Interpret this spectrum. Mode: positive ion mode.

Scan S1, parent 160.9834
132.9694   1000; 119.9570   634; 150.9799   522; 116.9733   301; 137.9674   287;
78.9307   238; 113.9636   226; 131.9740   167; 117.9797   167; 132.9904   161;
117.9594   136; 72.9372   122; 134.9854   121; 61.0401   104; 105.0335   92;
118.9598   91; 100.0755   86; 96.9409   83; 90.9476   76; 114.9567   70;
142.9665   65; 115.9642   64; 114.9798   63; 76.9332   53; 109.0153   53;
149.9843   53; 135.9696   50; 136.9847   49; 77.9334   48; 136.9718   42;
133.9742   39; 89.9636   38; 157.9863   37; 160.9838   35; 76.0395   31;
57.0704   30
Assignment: Likely inorganic or metal-containing ion. It comes off at 11.9 min.

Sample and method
Sample origin: Homo sapiens
Instrument: Q Exactive
Study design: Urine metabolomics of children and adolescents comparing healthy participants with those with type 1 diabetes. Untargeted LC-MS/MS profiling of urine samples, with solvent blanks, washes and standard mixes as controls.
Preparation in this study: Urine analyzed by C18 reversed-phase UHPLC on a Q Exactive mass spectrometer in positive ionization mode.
This injection: clinical group: healthy; method: C18 RP-UHPLC positive mode, Q Exactive; material: urine
Project: SEED Grants - - Urine
Tags: GNPS, Urine, SEED Grants, Metabolomics
